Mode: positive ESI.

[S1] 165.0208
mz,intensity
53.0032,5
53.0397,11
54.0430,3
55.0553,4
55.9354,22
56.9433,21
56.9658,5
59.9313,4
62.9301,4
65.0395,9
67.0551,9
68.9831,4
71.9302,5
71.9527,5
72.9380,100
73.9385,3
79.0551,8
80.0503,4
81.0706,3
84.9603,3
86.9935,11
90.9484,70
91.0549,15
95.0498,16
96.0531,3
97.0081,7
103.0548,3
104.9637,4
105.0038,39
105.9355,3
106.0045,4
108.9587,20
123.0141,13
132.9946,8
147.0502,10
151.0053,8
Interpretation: Likely iron adduct ion: FeC4H13O3+. Confidence 0.97. Elutes at 1.6 min.

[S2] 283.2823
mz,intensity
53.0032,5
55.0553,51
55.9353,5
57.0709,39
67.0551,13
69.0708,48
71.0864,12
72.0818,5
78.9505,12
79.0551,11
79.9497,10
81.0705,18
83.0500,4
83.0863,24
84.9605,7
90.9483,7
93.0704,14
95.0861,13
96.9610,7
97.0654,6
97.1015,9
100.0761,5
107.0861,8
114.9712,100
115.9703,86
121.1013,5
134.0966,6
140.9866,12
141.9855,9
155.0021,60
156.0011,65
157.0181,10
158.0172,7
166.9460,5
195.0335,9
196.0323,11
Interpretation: Fragments with one fitting formula: 83.0863 C6H11+, 81.0705 C6H9+, 79.0551 C6H7+, 72.0818 C4H10N+, 71.0864 C5H11+, 69.0708 C5H9+, 67.0551 C5H7+. Elutes at 1.8 min.

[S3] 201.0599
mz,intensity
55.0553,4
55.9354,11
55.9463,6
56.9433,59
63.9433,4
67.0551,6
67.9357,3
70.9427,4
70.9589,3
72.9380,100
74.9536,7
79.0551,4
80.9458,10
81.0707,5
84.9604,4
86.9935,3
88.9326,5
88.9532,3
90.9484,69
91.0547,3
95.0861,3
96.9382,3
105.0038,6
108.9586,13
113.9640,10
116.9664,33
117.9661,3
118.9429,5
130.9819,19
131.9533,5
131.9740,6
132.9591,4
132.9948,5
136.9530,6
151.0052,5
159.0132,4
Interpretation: Fragments with one fitting formula: 81.0707 C6H9+, 67.0551 C5H7+. Elutes at 1.8 min.

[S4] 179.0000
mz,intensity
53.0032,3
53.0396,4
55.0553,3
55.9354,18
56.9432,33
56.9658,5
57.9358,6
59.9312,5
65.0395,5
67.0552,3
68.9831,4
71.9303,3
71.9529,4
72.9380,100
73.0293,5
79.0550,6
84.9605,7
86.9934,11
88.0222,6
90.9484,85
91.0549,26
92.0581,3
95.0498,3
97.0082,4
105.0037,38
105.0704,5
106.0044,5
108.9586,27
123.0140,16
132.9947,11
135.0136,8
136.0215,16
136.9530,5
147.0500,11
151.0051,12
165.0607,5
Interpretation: Likely iron adduct ion: FeC4H11O4+. Confidence 0.96. Elutes at 1.8 min.

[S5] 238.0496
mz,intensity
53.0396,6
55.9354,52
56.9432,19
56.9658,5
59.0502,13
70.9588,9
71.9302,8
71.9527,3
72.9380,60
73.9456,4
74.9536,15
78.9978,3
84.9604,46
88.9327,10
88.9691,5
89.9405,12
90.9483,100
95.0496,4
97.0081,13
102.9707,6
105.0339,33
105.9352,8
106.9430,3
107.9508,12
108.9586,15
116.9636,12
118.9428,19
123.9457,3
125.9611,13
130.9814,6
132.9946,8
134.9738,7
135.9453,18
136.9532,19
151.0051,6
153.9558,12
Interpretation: Likely inorganic or metal-containing ion. Confidence 0.80. Elutes at 1.8 min.

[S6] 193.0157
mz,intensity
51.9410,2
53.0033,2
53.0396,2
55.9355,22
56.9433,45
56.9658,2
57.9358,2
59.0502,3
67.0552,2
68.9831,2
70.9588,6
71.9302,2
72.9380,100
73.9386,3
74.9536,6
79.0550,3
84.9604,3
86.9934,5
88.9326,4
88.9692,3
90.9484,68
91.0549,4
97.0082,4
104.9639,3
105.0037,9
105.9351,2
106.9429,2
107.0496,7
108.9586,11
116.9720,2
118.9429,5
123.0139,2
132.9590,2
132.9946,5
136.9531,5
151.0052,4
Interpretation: Likely inorganic or metal-containing ion. Confidence 0.80. Elutes at 1.9 min.

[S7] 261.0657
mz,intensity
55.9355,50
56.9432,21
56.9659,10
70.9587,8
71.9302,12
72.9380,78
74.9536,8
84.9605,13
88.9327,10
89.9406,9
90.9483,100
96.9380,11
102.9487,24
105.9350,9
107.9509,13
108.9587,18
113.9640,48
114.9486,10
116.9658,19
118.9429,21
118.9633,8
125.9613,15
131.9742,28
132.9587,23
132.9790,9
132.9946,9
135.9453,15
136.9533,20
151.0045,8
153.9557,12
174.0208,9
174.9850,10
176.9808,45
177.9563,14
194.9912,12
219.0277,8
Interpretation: Likely inorganic or metal-containing ion. Confidence 0.80. Elutes at 2.0 min.

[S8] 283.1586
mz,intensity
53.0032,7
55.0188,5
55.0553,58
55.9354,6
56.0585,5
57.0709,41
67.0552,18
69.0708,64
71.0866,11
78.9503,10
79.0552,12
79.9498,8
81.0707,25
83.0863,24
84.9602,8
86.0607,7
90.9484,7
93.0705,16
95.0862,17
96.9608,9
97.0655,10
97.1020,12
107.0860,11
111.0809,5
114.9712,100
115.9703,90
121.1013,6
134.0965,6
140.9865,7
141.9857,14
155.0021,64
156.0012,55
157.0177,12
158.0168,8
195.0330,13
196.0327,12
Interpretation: Fragments with one fitting formula: 121.1013 C9H13+, 111.0809 C7H11O+, 107.0860 C8H11+, 97.1020 C7H13+, 97.0655 C6H9O+, 95.0862 C7H11+, 93.0705 C7H9+, 86.0607 C4H8NO+, 83.0863 C6H11+, 81.0707 C6H9+, 79.0552 C6H7+, 69.0708 C5H9+, 67.0552 C5H7+. Elutes at 2.1 min.

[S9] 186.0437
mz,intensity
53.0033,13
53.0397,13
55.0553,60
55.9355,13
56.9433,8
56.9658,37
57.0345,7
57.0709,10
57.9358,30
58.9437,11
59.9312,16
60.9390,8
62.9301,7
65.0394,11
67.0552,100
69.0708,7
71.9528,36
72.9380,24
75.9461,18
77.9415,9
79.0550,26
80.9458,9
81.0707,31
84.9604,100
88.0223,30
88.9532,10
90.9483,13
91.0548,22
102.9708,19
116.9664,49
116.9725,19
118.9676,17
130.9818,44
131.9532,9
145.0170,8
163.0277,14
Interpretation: Fragments with one fitting formula: 81.0707 C6H9+, 79.0550 C6H7+, 69.0708 C5H9+, 67.0552 C5H7+, 65.0394 C5H5+. Elutes at 2.1 min.

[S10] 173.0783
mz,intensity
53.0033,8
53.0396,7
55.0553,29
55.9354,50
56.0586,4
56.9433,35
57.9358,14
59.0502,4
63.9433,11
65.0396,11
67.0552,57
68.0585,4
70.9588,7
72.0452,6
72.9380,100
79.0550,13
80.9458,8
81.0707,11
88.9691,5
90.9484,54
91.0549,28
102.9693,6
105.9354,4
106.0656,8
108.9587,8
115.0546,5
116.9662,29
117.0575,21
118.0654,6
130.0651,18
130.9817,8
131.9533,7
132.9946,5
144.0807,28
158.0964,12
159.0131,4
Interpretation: Likely formula C6H14O4 ([M+Na]+, ion C6H14NaO4+). Much of the strong signal is not assigned to this ion. Elutes at 2.1 min.

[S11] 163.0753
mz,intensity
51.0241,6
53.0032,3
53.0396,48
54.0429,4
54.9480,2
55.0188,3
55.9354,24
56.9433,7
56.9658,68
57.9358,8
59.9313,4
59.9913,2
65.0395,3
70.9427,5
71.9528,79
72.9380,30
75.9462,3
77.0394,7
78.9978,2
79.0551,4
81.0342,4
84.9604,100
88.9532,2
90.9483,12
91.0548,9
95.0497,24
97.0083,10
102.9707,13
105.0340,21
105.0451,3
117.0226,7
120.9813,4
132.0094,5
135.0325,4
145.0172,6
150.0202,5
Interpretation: Likely formula C10H10O2 ([M+H]+, ion C10H11O2+). Much of the strong signal is not assigned to this ion. Elutes at 2.2 min.

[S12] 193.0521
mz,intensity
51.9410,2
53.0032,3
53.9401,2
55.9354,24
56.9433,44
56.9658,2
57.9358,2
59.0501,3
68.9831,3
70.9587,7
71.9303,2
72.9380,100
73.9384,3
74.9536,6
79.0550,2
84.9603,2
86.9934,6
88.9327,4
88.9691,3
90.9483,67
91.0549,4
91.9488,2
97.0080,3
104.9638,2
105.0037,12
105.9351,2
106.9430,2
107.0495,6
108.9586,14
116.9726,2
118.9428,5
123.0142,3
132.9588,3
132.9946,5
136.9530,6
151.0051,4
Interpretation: Likely iron adduct ion: FeC6H17O3+. Confidence 0.95. Elutes at 2.3 min.

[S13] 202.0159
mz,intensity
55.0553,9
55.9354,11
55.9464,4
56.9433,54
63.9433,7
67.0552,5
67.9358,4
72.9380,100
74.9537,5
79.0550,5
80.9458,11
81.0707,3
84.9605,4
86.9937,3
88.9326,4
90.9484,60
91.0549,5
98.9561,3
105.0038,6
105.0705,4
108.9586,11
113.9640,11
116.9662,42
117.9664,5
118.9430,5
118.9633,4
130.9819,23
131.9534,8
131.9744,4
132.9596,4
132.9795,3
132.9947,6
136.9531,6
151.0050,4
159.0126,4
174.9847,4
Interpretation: Likely inorganic or metal-containing ion. Confidence 0.80. Elutes at 2.3 min.

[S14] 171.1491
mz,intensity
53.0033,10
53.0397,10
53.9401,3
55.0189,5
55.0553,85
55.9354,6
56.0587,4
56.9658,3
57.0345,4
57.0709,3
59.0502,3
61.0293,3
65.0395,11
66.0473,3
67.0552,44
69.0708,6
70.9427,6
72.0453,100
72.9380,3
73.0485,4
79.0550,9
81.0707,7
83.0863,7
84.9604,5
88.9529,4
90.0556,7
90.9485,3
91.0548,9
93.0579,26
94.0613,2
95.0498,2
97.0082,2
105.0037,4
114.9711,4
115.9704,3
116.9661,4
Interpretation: Likely formula C9H18N2O ([M+H]+, ion C9H19N2O+). Confidence 0.82. Elutes at 2.3 min.
Peaks:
- m/z 93.0579 C6H7N+•
- m/z 91.0548 C7H7+ loss of C2H12N2O
- m/z 83.0863 C6H11+ loss of C3H8N2O
- m/z 81.0707 C6H9+ loss of C3H10N2O
- m/z 79.0550 C6H7+ loss of C3H12N2O
- m/z 72.0453 C3H6NO+ loss of C6H13N
- m/z 69.0708 C5H9+
- m/z 67.0552 C5H7+
- m/z 65.0395 C5H5+
- m/z 55.0553 C4H7+
- m/z 55.0189 C3H3O+
- m/z 53.0397 C4H5+
- m/z 53.0033 C3HO+

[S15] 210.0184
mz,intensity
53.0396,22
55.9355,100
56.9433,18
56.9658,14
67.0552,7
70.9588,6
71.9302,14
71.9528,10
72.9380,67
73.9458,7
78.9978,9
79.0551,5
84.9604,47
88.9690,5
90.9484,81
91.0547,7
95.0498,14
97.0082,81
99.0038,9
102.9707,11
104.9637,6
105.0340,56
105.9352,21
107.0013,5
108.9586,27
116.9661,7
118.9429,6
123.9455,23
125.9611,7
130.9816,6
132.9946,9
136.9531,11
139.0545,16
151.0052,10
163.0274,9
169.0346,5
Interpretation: Likely inorganic or metal-containing ion. Confidence 0.80. Elutes at 2.4 min.

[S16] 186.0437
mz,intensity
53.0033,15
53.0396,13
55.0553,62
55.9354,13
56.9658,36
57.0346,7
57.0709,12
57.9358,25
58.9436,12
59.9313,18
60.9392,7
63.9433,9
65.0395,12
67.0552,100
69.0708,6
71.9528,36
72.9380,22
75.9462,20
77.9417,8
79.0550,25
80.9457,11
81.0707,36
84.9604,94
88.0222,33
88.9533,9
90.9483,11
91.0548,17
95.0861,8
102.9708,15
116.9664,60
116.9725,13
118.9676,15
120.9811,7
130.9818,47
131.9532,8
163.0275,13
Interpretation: Fragments with one fitting formula: 81.0707 C6H9+, 79.0550 C6H7+, 69.0708 C5H9+, 67.0552 C5H7+, 65.0395 C5H5+. Elutes at 2.4 min.

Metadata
Sample origin: Desmonostoc muscorum
Acquired on: Q Exactive Focus
Preparation in this study: SPE fractionation with n-hexane, ethyl acetate and methanol; analysed on a Q Exactive Focus.
Study design: Solid-phase extraction fractions of increasing polarity (n-hexane, ethyl acetate, methanol) from the cyanobacterium Desmonostoc muscorum LEGE 12446 were analysed by LC-MS/MS for natural products.
Method: Q Exactive Focus
Strain: LEGE 12446
Material: cyanobacterial biomass extract
Data set: Desmonostoc muscorum LEGE 12446
